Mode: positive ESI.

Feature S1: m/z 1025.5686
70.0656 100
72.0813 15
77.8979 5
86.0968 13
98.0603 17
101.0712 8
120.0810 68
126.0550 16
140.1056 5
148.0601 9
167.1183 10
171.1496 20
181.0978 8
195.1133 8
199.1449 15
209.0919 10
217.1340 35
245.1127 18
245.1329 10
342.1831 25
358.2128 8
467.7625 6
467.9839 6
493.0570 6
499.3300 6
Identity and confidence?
Tentative composition C50H77N10O13+. (p = 0.75). Elutes at 349 s.
Peaks:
  358.2128 C20H28N3O3+
  217.1340 C13H17N2O+
  209.0919 C10H13N2O3+
  199.1449 C10H19N2O2+
  195.1133 C10H15N2O2+
  181.0978 C9H13N2O2+
  171.1496 C9H19N2O+
  167.1183 C9H15N2O+
  148.0601 C5H10NO4+
  126.0550 C6H8NO2+
  120.0810 C8H10N+
  101.0712 C4H9N2O+
  98.0603 C5H8NO+
  86.0968 C5H12N+
  72.0813 C4H10N+
  70.0656 C4H8N+

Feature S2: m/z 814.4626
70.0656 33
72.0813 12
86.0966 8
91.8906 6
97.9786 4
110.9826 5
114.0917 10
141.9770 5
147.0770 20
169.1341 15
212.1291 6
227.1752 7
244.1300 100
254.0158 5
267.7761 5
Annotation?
By mass alone: 169.1341 C9H17N2O+, 147.0770 C5H11N2O3+, 114.0917 C6H12NO+, 86.0966 C5H12N+, 72.0813 C4H10N+, 70.0656 C4H8N+. Formula: undetermined. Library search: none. Elutes at 343 s.

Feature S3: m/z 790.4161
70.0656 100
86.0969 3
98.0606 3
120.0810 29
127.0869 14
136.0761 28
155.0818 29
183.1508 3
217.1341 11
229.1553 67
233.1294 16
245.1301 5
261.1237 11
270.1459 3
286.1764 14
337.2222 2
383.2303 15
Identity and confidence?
Tentatively CCC(C)C(NC(=O)C1CCCN1C(=O)CNC(=O)C1CCCN1C(=O)C(Cc1ccccc1)NC(=O)C1CCCN1C(=O)C(N)Cc1ccc(O)cc1)C(=O)O or a related isomer (C41H55N7O9, [M+H]+). (p = 0.70). Elutes at 351 s.
Peaks:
  383.2303 C18H31N4O5+
  286.1764 C13H24N3O4+
  261.1237 C14H17N2O3+
  233.1294 C13H17N2O2+
  229.1553 C11H21N2O3+
  217.1341 C13H17N2O+
  155.0818 C7H11N2O2+
  136.0761 C8H10NO+
  127.0869 C6H11N2O+
  120.0810 C8H10N+
  70.0656 C4H8N+
Chance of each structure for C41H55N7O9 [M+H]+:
  CCC(C)C(NC(=O)C1CCCN1C(=O)CNC(=O)C1CCCN1C(=O)C(Cc1ccccc1)NC(=O)C1CCCN1C(=O)C(N)Cc1ccc(O)cc1)C(=O)O (0.70)
  CC(C)CC(NC(=O)C1CCCN1C(=O)CNC(=O)C1CCCN1C(=O)C(Cc1ccccc1)NC(=O)C1CCCN1C(=O)C(N)Cc1ccc(O)cc1)C(=O)O (in silico) (0.03)
  other (0.27)

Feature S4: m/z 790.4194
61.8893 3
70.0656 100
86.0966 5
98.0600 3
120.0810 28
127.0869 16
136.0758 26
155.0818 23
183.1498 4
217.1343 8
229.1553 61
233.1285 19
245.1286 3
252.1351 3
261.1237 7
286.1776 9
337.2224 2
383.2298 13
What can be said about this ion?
Tentatively CCC(C)C(NC(=O)C1CCCN1C(=O)CNC(=O)C1CCCN1C(=O)C(Cc1ccccc1)NC(=O)C1CCCN1C(=O)C(N)Cc1ccc(O)cc1)C(=O)O or a related isomer (C41H55N7O9, [M+H]+). (p = 0.70). Elutes at 350 s.
Peaks:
  383.2298 C18H31N4O5+
  261.1237 C14H17N2O3+
  233.1285 C13H17N2O2+
  229.1553 C11H21N2O3+
  217.1343 C13H17N2O+
  183.1498 C10H19N2O+
  155.0818 C7H11N2O2+
  136.0758 C8H10NO+
  127.0869 C6H11N2O+
  120.0810 C8H10N+
  86.0966 C5H12N+
  70.0656 C4H8N+
Chance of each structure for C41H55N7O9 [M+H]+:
  CCC(C)C(NC(=O)C1CCCN1C(=O)CNC(=O)C1CCCN1C(=O)C(Cc1ccccc1)NC(=O)C1CCCN1C(=O)C(N)Cc1ccc(O)cc1)C(=O)O (0.70)
  CC(C)CC(NC(=O)C1CCCN1C(=O)CNC(=O)C1CCCN1C(=O)C(Cc1ccccc1)NC(=O)C1CCCN1C(=O)C(N)Cc1ccc(O)cc1)C(=O)O (in silico) (0.03)
  other (0.27)

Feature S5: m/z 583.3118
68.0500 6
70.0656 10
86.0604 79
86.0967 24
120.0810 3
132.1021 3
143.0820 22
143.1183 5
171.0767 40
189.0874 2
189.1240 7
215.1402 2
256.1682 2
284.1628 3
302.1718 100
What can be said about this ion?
Tentative composition C26H43N6O9+. (p = 0.80). Elutes at 348 s.
Peaks:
  302.1718 C13H24N3O5+
  189.1240 C8H17N2O3+
  171.0767 C7H11N2O3+
  143.1183 C7H15N2O+
  143.0820 C6H11N2O2+
  86.0967 C5H12N+
  86.0604 C4H8NO+
  70.0656 C4H8N+
  68.0500 C4H6N+

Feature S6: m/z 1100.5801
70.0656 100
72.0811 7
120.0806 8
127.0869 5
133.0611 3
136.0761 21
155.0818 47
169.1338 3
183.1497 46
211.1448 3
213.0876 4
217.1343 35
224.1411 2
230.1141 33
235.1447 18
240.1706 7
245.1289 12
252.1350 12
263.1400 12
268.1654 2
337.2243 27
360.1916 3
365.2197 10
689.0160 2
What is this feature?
Tentatively CCC(C)C(NC(=O)C1CCCN1C(=O)CNC(=O)C1CCCN1C(=O)C(Cc1ccccc1)NC(=O)C1CCCN1C(=O)C(Cc1ccc(O)cc1)NC(=O)C(N)C(C)C)C(=O)N1CCCC1C(=O)NC(CC(N)=O)C(=O)O or a related isomer (C55H77N11O13, [M+H]+). Likely class: Carboxylic acids and derivatives. (p = 0.56). Elutes at 356 s.
Peaks:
  337.2243 C17H29N4O3+
  263.1400 C14H19N2O3+
  252.1350 C12H18N3O3+
  245.1289 C14H17N2O2+
  240.1706 C12H22N3O2+
  235.1447 C13H19N2O2+
  230.1141 C9H16N3O4+
  217.1343 C13H17N2O+
  213.0876 C9H13N2O4+
  183.1497 C10H19N2O+
  155.0818 C7H11N2O2+
  136.0761 C8H10NO+
  127.0869 C6H11N2O+
  120.0806 C8H10N+
  72.0811 C4H10N+
  70.0656 C4H8N+
Chance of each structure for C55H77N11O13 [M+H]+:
  CCC(C)C(NC(=O)C1CCCN1C(=O)CNC(=O)C1CCCN1C(=O)C(Cc1ccccc1)NC(=O)C1CCCN1C(=O)C(Cc1ccc(O)cc1)NC(=O)C(N)C(C)C)C(=O)N1CCCC1C(=O)NC(CC(N)=O)C(=O)O (0.56)
  other (0.44)

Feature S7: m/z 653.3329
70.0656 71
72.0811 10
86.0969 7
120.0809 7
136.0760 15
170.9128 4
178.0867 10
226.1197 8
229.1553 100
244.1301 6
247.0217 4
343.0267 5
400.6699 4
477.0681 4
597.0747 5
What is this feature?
Tentative composition C30H49N6O8S+. (p = 0.58). Elutes at 343 s.
Peaks:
  244.1301 C10H18N3O4+
  229.1553 C11H21N2O3+
  226.1197 C10H16N3O3+
  178.0867 C10H12NO2+
  136.0760 C8H10NO+
  120.0809 C8H10N+
  86.0969 C5H12N+
  72.0811 C4H10N+
  70.0656 C4H8N+

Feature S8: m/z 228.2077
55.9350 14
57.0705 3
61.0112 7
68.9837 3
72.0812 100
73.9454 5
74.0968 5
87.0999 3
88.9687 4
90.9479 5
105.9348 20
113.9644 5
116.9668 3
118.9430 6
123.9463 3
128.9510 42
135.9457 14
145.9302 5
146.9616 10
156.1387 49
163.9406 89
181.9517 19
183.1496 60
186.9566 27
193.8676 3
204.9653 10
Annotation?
Tentative composition C12H26N3O+. This scan alone may not settle the call. Some main peaks are unassigned, so the spectrum may be mixed. Elutes at 348 s.

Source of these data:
Mass spectrometer: Q Exactive
Preparation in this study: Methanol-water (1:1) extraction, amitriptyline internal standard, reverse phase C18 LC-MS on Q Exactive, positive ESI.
This injection: run type: medium control; setting: anaerobic; method: C18 reverse phase, positive ESI, Q Exactive; medium: diluted BHI; time: 24 h; treatment: phloretin; extract: methanol-water (1:1)
Data set: Bacteroides thetaiotaomicron
